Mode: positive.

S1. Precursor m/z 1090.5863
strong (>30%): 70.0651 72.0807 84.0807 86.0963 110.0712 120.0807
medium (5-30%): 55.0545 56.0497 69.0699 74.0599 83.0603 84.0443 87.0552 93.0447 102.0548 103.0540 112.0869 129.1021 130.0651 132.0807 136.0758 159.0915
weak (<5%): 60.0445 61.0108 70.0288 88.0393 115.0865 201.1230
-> Small ions: 159.0915 C10H11N2+, 136.0758 C8H10NO+, 132.0807 C9H10N+, 130.0651 C9H8N+, 129.1021 C6H13N2O+, 120.0807 C8H10N+, 112.0869 C5H10N3+, 110.0712 C5H8N3+, 103.0540 C8H7+, 102.0548 C4H8NO2+, 93.0447 C5H5N2+, 87.0552 C3H7N2O+, 86.0963 C5H12N+, 84.0807 C5H10N+, 84.0443 C4H6NO+, 83.0603 C4H7N2+, 74.0599 C3H8NO+, 72.0807 C4H10N+, 70.0651 C4H8N+, 69.0699 C5H9+, 56.0497 C3H6N+, 55.0545 C4H7+. Often a marker: 159.0915 (tryptophan immonium), 136.0758 (tyrosine immonium), 130.0651 (indole methylene); isomers are possible. RT = 288 s

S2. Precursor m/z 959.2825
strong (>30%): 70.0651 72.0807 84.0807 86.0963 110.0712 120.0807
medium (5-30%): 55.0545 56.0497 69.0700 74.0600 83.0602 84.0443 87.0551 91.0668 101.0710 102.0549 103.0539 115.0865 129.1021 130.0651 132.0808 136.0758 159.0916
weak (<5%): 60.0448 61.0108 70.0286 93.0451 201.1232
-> Small ions: 159.0916 C10H11N2+, 136.0758 C8H10NO+, 132.0808 C9H10N+, 130.0651 C9H8N+, 129.1021 C6H13N2O+, 120.0807 C8H10N+, 115.0865 C5H11N2O+, 110.0712 C5H8N3+, 103.0539 C8H7+, 102.0549 C4H8NO2+, 101.0710 C4H9N2O+, 87.0551 C3H7N2O+, 86.0963 C5H12N+, 84.0807 C5H10N+, 84.0443 C4H6NO+, 83.0602 C4H7N2+, 74.0600 C3H8NO+, 72.0807 C4H10N+, 70.0651 C4H8N+, 69.0700 C5H9+, 56.0497 C3H6N+, 55.0545 C4H7+. Often a marker: 159.0916 (tryptophan immonium), 136.0758 (tyrosine immonium), 130.0651 (indole methylene); isomers are possible. RT = 288 s

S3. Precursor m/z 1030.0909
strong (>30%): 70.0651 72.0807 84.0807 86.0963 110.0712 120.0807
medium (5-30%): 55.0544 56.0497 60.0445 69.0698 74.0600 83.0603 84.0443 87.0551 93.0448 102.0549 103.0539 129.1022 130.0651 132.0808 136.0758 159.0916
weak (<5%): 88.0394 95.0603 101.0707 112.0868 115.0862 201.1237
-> Small ions: 159.0916 C10H11N2+, 136.0758 C8H10NO+, 132.0808 C9H10N+, 130.0651 C9H8N+, 129.1022 C6H13N2O+, 120.0807 C8H10N+, 110.0712 C5H8N3+, 103.0539 C8H7+, 102.0549 C4H8NO2+, 93.0448 C5H5N2+, 87.0551 C3H7N2O+, 86.0963 C5H12N+, 84.0807 C5H10N+, 84.0443 C4H6NO+, 83.0603 C4H7N2+, 74.0600 C3H8NO+, 72.0807 C4H10N+, 70.0651 C4H8N+, 69.0698 C5H9+, 60.0445 C2H6NO+, 56.0497 C3H6N+, 55.0544 C4H7+. Often a marker: 159.0916 (tryptophan immonium), 136.0758 (tyrosine immonium), 130.0651 (indole methylene); isomers are possible. RT = 289 s

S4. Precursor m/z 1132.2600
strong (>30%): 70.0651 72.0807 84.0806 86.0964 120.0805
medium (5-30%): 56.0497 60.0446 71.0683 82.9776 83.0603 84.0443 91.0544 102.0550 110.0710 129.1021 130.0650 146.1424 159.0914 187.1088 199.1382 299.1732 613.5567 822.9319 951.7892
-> Small ions: 159.0914 C10H11N2+, 130.0650 C9H8N+, 129.1021 C6H13N2O+, 120.0805 C8H10N+, 110.0710 C5H8N3+, 102.0550 C4H8NO2+, 91.0544 C7H7+, 86.0964 C5H12N+, 84.0806 C5H10N+, 84.0443 C4H6NO+, 83.0603 C4H7N2+, 72.0807 C4H10N+, 70.0651 C4H8N+, 60.0446 C2H6NO+, 56.0497 C3H6N+. Often a marker: 159.0914 (tryptophan immonium), 120.0805 (phenylalanine immonium), 110.0710 (histidine immonium); isomers are possible. RT = 290 s

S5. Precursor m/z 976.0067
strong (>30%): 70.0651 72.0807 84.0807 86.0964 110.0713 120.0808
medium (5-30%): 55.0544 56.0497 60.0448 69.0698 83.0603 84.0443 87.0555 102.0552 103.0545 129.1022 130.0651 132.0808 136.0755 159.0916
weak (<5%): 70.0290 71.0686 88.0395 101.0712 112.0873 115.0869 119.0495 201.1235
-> Small ions: 159.0916 C10H11N2+, 136.0755 C8H10NO+, 132.0808 C9H10N+, 130.0651 C9H8N+, 129.1022 C6H13N2O+, 120.0808 C8H10N+, 110.0713 C5H8N3+, 103.0545 C8H7+, 102.0552 C4H8NO2+, 87.0555 C3H7N2O+, 86.0964 C5H12N+, 84.0807 C5H10N+, 84.0443 C4H6NO+, 83.0603 C4H7N2+, 72.0807 C4H10N+, 70.0651 C4H8N+, 69.0698 C5H9+, 60.0448 C2H6NO+, 56.0497 C3H6N+, 55.0544 C4H7+. Often a marker: 159.0916 (tryptophan immonium), 136.0755 (tyrosine immonium), 130.0651 (indole methylene); isomers are possible. RT = 290 s

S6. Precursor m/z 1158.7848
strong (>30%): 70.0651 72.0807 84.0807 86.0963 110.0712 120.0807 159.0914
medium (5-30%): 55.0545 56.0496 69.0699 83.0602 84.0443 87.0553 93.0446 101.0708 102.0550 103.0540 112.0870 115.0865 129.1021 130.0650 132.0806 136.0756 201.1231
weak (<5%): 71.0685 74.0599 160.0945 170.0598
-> Small ions: 159.0914 C10H11N2+, 136.0756 C8H10NO+, 132.0806 C9H10N+, 130.0650 C9H8N+, 129.1021 C6H13N2O+, 120.0807 C8H10N+, 115.0865 C5H11N2O+, 112.0870 C5H10N3+, 110.0712 C5H8N3+, 103.0540 C8H7+, 102.0550 C4H8NO2+, 101.0708 C4H9N2O+, 93.0446 C5H5N2+, 87.0553 C3H7N2O+, 86.0963 C5H12N+, 84.0807 C5H10N+, 84.0443 C4H6NO+, 83.0602 C4H7N2+, 72.0807 C4H10N+, 70.0651 C4H8N+, 69.0699 C5H9+, 56.0496 C3H6N+, 55.0545 C4H7+. Often a marker: 159.0914 (tryptophan immonium), 136.0756 (tyrosine immonium), 130.0650 (indole methylene); isomers are possible. RT = 291 s

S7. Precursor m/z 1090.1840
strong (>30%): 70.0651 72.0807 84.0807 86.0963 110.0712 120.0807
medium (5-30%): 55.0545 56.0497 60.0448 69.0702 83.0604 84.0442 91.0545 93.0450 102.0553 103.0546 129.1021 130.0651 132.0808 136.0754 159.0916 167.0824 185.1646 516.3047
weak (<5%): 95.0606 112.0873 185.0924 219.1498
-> Small ions: 159.0916 C10H11N2+, 136.0754 C8H10NO+, 132.0808 C9H10N+, 130.0651 C9H8N+, 129.1021 C6H13N2O+, 120.0807 C8H10N+, 110.0712 C5H8N3+, 103.0546 C8H7+, 102.0553 C4H8NO2+, 93.0450 C5H5N2+, 91.0545 C7H7+, 86.0963 C5H12N+, 84.0807 C5H10N+, 84.0442 C4H6NO+, 83.0604 C4H7N2+, 72.0807 C4H10N+, 70.0651 C4H8N+, 69.0702 C5H9+, 60.0448 C2H6NO+, 56.0497 C3H6N+, 55.0545 C4H7+. Often a marker: 159.0916 (tryptophan immonium), 130.0651 (indole methylene), 120.0807 (phenylalanine immonium); isomers are possible. RT = 291 s

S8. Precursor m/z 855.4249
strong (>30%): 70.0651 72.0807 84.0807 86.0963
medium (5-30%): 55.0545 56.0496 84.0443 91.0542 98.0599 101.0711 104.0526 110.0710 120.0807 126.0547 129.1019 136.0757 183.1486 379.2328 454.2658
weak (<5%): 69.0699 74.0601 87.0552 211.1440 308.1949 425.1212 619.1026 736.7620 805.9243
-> Small ions: 136.0757 C8H10NO+, 129.1019 C6H13N2O+, 126.0547 C6H8NO2+, 120.0807 C8H10N+, 110.0710 C5H8N3+, 101.0711 C4H9N2O+, 98.0599 C5H8NO+, 91.0542 C7H7+, 86.0963 C5H12N+, 84.0807 C5H10N+, 84.0443 C4H6NO+, 72.0807 C4H10N+, 70.0651 C4H8N+, 56.0496 C3H6N+, 55.0545 C4H7+. Often a marker: 120.0807 (phenylalanine immonium), 86.0963 (leucine or isoleucine immonium), 84.0807 (lysine or pipecolate immonium); isomers are possible. RT = 299 s

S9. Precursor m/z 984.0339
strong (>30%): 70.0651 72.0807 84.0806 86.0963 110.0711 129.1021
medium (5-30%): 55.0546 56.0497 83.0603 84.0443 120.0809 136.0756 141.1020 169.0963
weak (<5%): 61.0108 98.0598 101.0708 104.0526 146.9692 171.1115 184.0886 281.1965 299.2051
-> Small ions: 141.1020 C7H13N2O+, 136.0756 C8H10NO+, 129.1021 C6H13N2O+, 120.0809 C8H10N+, 110.0711 C5H8N3+, 86.0963 C5H12N+, 84.0806 C5H10N+, 84.0443 C4H6NO+, 83.0603 C4H7N2+, 72.0807 C4H10N+, 70.0651 C4H8N+, 56.0497 C3H6N+, 55.0546 C4H7+. Often a marker: 120.0809 (phenylalanine immonium), 110.0711 (histidine immonium), 86.0963 (leucine or isoleucine immonium); isomers are possible. RT = 299 s

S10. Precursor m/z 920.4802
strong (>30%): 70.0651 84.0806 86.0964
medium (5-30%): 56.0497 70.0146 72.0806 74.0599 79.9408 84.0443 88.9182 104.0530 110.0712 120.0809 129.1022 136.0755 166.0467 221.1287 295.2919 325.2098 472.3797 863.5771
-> Small ions: 136.0755 C8H10NO+, 129.1022 C6H13N2O+, 120.0809 C8H10N+, 110.0712 C5H8N3+, 86.0964 C5H12N+, 84.0806 C5H10N+, 84.0443 C4H6NO+, 74.0599 C3H8NO+, 72.0806 C4H10N+, 70.0651 C4H8N+, 56.0497 C3H6N+. Often a marker: 120.0809 (phenylalanine immonium), 110.0712 (histidine immonium), 86.0964 (leucine or isoleucine immonium); isomers are possible. RT = 303 s

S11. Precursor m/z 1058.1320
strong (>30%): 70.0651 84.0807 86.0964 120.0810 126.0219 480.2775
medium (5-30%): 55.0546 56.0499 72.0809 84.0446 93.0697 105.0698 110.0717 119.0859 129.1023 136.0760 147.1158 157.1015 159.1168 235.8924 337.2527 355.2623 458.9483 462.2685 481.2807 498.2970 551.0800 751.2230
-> Small ions: 159.1168 C12H15+, 157.1015 C12H13+, 136.0760 C8H10NO+, 129.1023 C6H13N2O+, 120.0810 C8H10N+, 119.0859 C9H11+, 105.0698 C8H9+, 93.0697 C7H9+, 86.0964 C5H12N+, 84.0807 C5H10N+, 84.0446 C4H6NO+, 72.0809 C4H10N+, 70.0651 C4H8N+, 56.0499 C3H6N+, 55.0546 C4H7+. Often a marker: 120.0810 (phenylalanine immonium), 86.0964 (leucine or isoleucine immonium), 84.0807 (lysine or pipecolate immonium); isomers are possible. RT = 308 s

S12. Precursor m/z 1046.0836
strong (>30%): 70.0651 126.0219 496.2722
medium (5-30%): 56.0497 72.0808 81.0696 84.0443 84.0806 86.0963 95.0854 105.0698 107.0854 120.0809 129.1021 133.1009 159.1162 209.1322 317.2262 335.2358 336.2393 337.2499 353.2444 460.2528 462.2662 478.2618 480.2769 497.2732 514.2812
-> Small ions: 159.1162 C12H15+, 133.1009 C10H13+, 129.1021 C6H13N2O+, 120.0809 C8H10N+, 107.0854 C8H11+, 105.0698 C8H9+, 95.0854 C7H11+, 86.0963 C5H12N+, 84.0806 C5H10N+, 84.0443 C4H6NO+, 81.0696 C6H9+, 72.0808 C4H10N+, 70.0651 C4H8N+, 56.0497 C3H6N+. Often a marker: 86.0963 (leucine or isoleucine immonium), 84.0806 (lysine or pipecolate immonium), 70.0651 (proline immonium); isomers are possible. RT = 320 s

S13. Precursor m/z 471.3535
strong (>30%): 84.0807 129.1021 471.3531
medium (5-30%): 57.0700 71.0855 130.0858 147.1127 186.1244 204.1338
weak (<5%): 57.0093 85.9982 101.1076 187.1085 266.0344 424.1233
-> Formula candidates: C24H47N4O5+, score 0.64. The first would be C24H46N4O5 as [M+H]+. If C24H47N4O5+: main product ions: 204.1338 C8H18N3O3+, 187.1085 C8H15N2O3+, 186.1244 C8H16N3O2+, 147.1127 C6H15N2O2+, 130.0858 C6H12NO2+, 129.1021 C6H13N2O+, 101.1076 C5H13N2+, 84.0807 C5H10N+, 71.0855 C5H11+, 57.0700 C4H9+. RT = 373 s

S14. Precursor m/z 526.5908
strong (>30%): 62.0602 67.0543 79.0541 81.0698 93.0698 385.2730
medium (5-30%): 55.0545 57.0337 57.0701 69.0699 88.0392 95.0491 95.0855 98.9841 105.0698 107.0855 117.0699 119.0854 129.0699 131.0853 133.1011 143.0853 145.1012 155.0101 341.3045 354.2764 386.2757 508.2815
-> Small ions: 145.1012 C11H13+, 143.0853 C11H11+, 133.1011 C10H13+, 131.0853 C10H11+, 129.0699 C10H9+, 119.0854 C9H11+, 117.0699 C9H9+, 107.0855 C8H11+, 105.0698 C8H9+, 95.0855 C7H11+, 95.0491 C6H7O+, 93.0698 C7H9+, 88.0392 C3H6NO2+, 81.0698 C6H9+, 79.0541 C6H7+, 69.0699 C5H9+, 67.0543 C5H7+, 62.0602 C2H8NO+, 57.0701 C4H9+, 57.0337 C3H5O+, 55.0545 C4H7+. RT = 435 s

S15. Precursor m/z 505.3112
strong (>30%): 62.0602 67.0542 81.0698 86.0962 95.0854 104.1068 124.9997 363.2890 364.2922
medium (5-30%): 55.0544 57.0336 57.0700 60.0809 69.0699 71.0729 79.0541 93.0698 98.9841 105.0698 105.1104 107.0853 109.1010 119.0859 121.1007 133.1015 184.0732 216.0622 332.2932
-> Ion formula probably C25H47NO7P+. The selected precursor is its M+1 isotope peak. (p = 0.78). RT = 453 s

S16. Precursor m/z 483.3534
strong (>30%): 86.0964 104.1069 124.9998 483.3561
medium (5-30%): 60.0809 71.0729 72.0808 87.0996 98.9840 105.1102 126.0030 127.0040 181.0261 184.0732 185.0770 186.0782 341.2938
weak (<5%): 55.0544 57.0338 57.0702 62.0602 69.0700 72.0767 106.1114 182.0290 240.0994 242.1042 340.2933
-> Small ions: 104.1069 C5H14NO+, 86.0964 C5H12N+, 72.0808 C4H10N+, 60.0809 C3H10N+. Often a marker: 104.1069 (choline); isomers are possible. RT = 464 s

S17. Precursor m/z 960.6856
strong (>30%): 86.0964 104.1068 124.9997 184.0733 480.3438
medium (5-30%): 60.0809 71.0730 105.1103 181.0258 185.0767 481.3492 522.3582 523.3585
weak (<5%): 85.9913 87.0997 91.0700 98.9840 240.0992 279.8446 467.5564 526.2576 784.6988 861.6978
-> Small ions: 104.1068 C5H14NO+, 86.0964 C5H12N+, 60.0809 C3H10N+. Often a marker: 104.1068 (choline); isomers are possible. RT = 467 s

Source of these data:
Organism: Mus musculus
MS platform: Q Exactive
Preparation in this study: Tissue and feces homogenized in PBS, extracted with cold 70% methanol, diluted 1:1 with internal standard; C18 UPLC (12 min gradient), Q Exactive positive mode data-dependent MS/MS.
Sample: extract: 70% methanol; genotype: wild type; material: duodenum
Study: BAAT knockout mouse metabolome
